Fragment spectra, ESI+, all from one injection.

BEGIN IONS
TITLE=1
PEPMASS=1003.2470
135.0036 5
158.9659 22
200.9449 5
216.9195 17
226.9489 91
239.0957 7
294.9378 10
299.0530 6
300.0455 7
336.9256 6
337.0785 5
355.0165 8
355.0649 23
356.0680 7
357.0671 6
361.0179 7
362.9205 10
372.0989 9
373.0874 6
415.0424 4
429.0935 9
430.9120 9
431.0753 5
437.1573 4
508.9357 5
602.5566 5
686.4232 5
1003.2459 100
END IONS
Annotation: Reads as siloxane background ion. A better scan would help confirm this. (p = 0.93). RT 10.3 min.

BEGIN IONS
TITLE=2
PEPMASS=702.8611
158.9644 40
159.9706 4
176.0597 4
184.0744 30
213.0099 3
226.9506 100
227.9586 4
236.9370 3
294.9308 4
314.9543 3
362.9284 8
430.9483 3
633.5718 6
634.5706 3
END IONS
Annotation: Probably not a sample metabolite as such: salt cluster ion, C7H14O21P2Na9+. (p = 0.82). RT 10.3 min.

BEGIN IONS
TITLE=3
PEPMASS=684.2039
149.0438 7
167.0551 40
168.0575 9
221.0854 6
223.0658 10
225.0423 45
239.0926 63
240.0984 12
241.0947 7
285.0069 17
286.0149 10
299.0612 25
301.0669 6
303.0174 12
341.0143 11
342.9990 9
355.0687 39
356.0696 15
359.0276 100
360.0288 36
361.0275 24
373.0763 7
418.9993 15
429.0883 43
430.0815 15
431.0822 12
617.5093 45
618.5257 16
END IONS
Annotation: Reads as siloxane background ion. (p = 0.95). RT 10.3 min.

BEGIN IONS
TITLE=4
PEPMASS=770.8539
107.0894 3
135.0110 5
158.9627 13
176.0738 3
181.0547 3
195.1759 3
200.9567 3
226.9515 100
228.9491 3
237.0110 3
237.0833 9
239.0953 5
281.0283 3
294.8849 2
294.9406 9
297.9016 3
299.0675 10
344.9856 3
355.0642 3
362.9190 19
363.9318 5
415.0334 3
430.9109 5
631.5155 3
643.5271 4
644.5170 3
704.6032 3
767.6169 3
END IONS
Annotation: Probably not a sample metabolite as such: salt cluster ion, C11H7O18F6Na10+. (p = 0.90). RT 10.5 min.

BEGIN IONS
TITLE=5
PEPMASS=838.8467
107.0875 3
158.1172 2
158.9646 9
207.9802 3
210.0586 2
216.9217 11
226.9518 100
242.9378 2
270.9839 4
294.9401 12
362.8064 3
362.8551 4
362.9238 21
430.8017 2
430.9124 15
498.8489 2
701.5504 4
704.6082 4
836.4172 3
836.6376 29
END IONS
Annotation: Probably not a sample metabolite as such: salt cluster ion, C12H8O20F6Na11+. (p = 0.89). RT 10.5 min.

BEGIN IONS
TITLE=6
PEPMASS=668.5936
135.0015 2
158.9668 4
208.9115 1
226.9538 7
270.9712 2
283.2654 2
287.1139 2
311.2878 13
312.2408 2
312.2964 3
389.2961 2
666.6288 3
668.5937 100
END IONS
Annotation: Tentative composition C42H79NNaO3+. Another ion of the same compound would help confirm this. RT 10.7 min.

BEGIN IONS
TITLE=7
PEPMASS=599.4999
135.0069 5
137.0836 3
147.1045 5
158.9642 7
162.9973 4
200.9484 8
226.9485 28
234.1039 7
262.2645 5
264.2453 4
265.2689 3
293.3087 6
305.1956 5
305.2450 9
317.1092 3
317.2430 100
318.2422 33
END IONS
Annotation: Ion C37H68NaO4+, likely [M+Na]+ of C37H68O4; structure open. (p = 0.87). RT 10.7 min.
Ranked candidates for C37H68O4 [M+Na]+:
  19% 8-[(Z)-octadec-9-enoyl]oxynonadec-9-enoic acid, CCCCCCCCC=CCCCCCCCC(=O)OC(C=CCCCCCCCCC)CCCCCCC(=O)O
  9% methyl (Z,12R)-12-[(Z)-octadec-9-enoyl]oxyoctadec-9-enoate, CCCCCCCCC=CCCCCCCCC(=O)OC(CC=CCCCCCCCC(=O)OC)CCCCCC
  5% 9-[(9Z,12Z)-nonadeca-9,12-dienoyl]oxyoctadecanoic acid, CCCCCCC=CCC=CCCCCCCCC(=O)OC(CCCCCCCCC)CCCCCCCC(=O)O
  67% none of these
Fragment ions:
  317.2430 C19H34NaO2+

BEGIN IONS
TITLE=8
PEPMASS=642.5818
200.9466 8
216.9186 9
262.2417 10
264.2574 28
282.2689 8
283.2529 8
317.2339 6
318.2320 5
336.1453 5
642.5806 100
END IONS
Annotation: Tentative composition C42H76NO3+. A better scan would help confirm this. RT 10.8 min.

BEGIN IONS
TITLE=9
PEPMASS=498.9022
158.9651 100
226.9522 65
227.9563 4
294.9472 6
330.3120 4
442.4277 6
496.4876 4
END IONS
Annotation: Reads as inorganic or metal-containing ion. (p = 0.80). RT 10.8 min.

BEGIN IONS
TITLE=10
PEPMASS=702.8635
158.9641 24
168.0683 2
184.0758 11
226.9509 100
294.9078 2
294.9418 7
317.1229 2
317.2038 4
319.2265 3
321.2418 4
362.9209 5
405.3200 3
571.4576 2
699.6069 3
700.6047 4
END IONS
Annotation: Probably not a sample metabolite as such: salt cluster ion, C7H14O21P2Na9+. A better scan would help confirm this. (p = 0.71). RT 10.8 min.

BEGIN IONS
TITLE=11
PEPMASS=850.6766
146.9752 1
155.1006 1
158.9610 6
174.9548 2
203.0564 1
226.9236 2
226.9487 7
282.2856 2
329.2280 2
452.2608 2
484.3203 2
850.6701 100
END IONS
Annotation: Tentative composition C50H93NO7P+. A better scan would help confirm this. RT 10.9 min.

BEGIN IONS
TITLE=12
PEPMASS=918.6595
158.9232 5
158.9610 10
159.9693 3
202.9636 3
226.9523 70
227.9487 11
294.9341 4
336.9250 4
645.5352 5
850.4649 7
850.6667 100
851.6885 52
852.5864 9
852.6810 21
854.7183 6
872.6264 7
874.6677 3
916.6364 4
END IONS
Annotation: Tentative composition C51H94NNaO9P+. Another ion of the same compound would help confirm this. RT 11.2 min.

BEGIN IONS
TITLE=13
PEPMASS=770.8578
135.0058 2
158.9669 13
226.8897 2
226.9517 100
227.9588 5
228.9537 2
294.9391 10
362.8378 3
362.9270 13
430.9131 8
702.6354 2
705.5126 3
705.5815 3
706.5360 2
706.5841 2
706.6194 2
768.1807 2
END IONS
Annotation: Probably not a sample metabolite as such: salt cluster ion, C11H7O18F6Na10+. (p = 0.90). RT 11.2 min.

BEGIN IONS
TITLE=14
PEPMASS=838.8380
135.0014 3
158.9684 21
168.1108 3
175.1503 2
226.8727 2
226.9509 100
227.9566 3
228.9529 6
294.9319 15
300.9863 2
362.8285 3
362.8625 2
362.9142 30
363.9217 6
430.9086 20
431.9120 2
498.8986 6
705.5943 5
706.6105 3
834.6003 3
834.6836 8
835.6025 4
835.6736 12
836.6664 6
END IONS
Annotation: Probably not a sample metabolite as such: salt cluster ion, C12H8O20F6Na11+. (p = 0.89). RT 11.3 min.

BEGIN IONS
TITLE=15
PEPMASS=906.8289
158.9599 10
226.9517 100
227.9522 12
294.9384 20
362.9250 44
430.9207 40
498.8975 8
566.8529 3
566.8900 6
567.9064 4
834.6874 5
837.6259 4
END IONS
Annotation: Probably not a sample metabolite as such: salt cluster ion, C13H13O26Na14+. (p = 0.90). RT 11.3 min.

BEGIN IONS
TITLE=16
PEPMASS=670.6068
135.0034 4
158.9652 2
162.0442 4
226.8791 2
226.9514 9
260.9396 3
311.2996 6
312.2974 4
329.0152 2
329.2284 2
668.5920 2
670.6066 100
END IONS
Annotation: Reads as inorganic or metal-containing ion. A better scan would help confirm this. (p = 0.78). RT 11.4 min.

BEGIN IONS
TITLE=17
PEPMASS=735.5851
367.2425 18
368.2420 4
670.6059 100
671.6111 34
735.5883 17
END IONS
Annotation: Tentative composition C46H80NaO5+. A better scan would help confirm this. RT 11.5 min.

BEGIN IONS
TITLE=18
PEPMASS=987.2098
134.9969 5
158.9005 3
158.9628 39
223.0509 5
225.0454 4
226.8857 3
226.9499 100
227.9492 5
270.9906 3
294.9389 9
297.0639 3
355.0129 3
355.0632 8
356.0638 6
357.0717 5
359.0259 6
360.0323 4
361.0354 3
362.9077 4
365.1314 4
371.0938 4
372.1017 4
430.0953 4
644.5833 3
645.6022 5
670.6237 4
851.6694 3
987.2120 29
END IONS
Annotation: Reads as siloxane background ion. A better scan would help confirm this. (p = 0.93). RT 11.6 min.

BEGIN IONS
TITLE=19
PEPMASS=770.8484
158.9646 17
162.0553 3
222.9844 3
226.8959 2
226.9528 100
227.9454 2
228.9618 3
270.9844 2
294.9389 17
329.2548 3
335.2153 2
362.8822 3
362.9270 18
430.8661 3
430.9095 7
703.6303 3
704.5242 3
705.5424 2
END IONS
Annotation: Probably not a sample metabolite as such: salt cluster ion, C11H7O18F6Na10+. (p = 0.90). RT 11.8 min.

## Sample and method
Source given for the study: animalia
Instrument: maXis
Preparation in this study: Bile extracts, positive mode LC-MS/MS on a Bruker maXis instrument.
Method: positive mode LC-MS/MS, maXis
Material: bile
Project: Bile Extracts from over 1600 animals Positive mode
Keywords: Bile Acids, Animals, Bile Salts
Accession: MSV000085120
